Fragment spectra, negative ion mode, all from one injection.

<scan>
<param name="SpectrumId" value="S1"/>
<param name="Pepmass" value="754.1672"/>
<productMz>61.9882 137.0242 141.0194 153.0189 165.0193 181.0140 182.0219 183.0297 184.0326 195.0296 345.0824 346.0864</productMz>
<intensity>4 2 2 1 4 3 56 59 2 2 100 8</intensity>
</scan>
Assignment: Tentative formulas, best first: C28H36NO23- (98% of fragment height). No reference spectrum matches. Collision energy 27.5.

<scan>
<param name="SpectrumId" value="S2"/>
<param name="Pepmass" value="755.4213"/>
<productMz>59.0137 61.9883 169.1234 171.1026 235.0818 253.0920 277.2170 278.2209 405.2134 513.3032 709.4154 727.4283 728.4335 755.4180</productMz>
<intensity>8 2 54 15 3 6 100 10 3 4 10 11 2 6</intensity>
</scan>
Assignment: Neutral losses: CO to 727.4283, CH2O2 to 709.4154. Fragments with one fitting formula: 59.0137 C2H3O2-. Formula: undetermined. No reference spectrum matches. Collision energy 27.5.

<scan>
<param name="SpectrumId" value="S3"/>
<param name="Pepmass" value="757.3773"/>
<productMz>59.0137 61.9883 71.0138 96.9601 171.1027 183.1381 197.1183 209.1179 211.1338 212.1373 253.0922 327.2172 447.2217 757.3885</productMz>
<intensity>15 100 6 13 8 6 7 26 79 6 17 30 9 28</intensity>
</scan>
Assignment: Best ion formula, uncertain: C35H62ClO15-. (p = 0.56). Collision energy 27.5.
Assigned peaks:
- 757.3885 C35H62ClO15- precursor
- 327.2172 C18H31O5-
- 211.1338 C12H19O3-
- 209.1179 C12H17O3-
- 197.1183 C11H17O3-
- 171.1027 C9H15O3-
- 71.0138 C3H3O2-
- 59.0137 C2H3O2-

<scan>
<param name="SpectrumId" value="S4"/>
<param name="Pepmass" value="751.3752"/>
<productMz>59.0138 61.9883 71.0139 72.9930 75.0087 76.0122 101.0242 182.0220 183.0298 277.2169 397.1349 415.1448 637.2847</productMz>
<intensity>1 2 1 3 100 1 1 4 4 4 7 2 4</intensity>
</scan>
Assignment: Fragments with one fitting formula: 75.0087 C2H3O3-. Tentative formulas, best first: C48H51N2O6- (96% of fragment height). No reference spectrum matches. Collision energy 27.5.

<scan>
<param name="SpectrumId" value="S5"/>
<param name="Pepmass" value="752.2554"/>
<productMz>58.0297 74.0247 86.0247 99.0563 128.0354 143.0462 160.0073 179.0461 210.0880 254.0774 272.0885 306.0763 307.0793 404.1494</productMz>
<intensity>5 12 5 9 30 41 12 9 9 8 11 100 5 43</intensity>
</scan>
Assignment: Fragments with one fitting formula: 143.0462 C5H7N2O3-, 128.0354 C5H6NO3-, 99.0563 C4H7N2O-, 74.0247 C2H4NO2-, 58.0297 C2H4NO-. Formula: undetermined. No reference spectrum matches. Collision energy 27.5.

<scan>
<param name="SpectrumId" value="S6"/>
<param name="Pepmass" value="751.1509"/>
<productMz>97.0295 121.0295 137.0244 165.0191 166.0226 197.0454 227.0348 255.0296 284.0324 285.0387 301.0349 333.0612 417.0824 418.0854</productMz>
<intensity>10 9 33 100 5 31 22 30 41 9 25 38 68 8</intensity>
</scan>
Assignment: Best ion formula, uncertain: C36H31O18-. (p = 0.81). Collision energy 27.5.
Assigned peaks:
- 417.0824 C20H17O10-
- 333.0612 C16H13O8-
- 301.0349 C15H9O7-
- 284.0324 C15H8O6-•
- 227.0348 C13H7O4-
- 197.0454 C9H9O5-
- 165.0191 C8H5O4-
- 137.0244 C7H5O3-
- 121.0295 C7H5O2-
- 97.0295 C5H5O2-

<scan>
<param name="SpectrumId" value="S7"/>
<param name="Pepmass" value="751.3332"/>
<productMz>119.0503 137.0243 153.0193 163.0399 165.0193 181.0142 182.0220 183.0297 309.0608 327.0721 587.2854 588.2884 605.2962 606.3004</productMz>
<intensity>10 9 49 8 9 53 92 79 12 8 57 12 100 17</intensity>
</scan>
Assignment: Best ion formula, uncertain: C41H51O13-. (p = 0.59). Collision energy 27.5.
Assigned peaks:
- 605.2962 C32H45O11- loss of C9H6O2
- 587.2854 C32H43O10- loss of C9H8O3
- 327.0721 C14H15O9-
- 183.0297 C8H7O5-
- 182.0220 C8H6O5-•
- 181.0142 C8H5O5-
- 165.0193 C8H5O4-
- 163.0399 C9H7O3-
- 153.0193 C7H5O4-
- 137.0243 C7H5O3-
- 119.0503 C8H7O-

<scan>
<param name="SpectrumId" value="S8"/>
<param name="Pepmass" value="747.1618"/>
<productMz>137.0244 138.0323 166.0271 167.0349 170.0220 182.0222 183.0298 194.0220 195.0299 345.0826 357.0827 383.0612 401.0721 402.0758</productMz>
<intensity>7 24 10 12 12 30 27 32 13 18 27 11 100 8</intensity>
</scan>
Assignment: Tentative formulas, best first: C30H35O22- (100% of fragment height). The first would be C30H36O22 as [M-H]-. Under C30H35O22-: assigned ions: 401.0721 C16H17O12-, 383.0612 C16H15O11-, 357.0827 C15H17O10-, 345.0826 C14H17O10-, 195.0299 C9H7O5-, 183.0298 C8H7O5-, 167.0349 C8H7O4-, 137.0244 C7H5O3-. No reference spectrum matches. Collision energy 27.5.

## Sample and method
Study organism: Pleuropterus multiflorus
MS platform: Q Exactive
Project: Reference metabolome of Pleuropterus multiflorus, several tissues, redundant spectra removed
